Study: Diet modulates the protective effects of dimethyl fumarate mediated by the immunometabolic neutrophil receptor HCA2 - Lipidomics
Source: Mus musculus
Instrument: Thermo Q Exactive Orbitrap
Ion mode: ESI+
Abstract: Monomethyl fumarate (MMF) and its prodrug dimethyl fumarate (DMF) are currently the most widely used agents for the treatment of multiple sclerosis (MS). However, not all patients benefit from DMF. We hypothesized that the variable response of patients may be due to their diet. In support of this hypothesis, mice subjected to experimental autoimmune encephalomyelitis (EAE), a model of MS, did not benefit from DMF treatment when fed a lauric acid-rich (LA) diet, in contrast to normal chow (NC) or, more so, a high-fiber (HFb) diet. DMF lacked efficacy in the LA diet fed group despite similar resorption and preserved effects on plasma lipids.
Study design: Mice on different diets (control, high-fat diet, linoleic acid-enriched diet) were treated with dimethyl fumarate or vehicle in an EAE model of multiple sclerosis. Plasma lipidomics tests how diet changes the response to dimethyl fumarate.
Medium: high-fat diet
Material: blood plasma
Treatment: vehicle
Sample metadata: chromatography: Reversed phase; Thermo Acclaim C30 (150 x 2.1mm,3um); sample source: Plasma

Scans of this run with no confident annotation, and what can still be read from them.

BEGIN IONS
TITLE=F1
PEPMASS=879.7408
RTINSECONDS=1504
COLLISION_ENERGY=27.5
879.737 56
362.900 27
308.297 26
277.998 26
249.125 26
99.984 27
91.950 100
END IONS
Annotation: Best ion formula, uncertain: C55H100NaO6+. This ion alone may not settle the call. Some main peaks are unassigned, so the spectrum may be mixed.

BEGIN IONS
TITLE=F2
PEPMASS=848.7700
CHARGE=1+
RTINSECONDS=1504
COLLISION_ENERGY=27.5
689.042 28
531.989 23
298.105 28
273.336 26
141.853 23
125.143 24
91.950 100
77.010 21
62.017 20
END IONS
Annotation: Best ion formula, uncertain: C53H102NO6+. A better scan would help confirm this. Some main peaks are unassigned, so the spectrum may be mixed.

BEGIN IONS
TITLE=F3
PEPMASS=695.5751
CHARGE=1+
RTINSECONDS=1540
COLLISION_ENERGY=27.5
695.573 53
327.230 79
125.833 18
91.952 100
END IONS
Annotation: Best ion formula, uncertain: C47H76NaO2+. This ion alone may not settle the call.

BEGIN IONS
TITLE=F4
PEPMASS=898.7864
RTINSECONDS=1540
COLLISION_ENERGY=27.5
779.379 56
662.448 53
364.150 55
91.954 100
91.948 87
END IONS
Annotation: Best ion formula, uncertain: C55H105NNaO6+. This ion alone may not settle the call. Some main peaks are unassigned, so the spectrum may be mixed.

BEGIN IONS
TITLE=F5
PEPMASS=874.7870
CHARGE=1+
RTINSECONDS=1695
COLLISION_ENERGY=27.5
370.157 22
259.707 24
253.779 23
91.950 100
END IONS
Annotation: Best ion formula, uncertain: C55H104NO6+. A better scan would help confirm this. Some main peaks are unassigned, so the spectrum may be mixed.

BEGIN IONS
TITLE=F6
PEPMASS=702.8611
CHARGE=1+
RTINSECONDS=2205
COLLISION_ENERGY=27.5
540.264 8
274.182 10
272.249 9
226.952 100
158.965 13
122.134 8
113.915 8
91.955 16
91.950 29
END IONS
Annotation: Likely salt cluster ion: C10H10O20Na11+. Estimated probability 0.76.
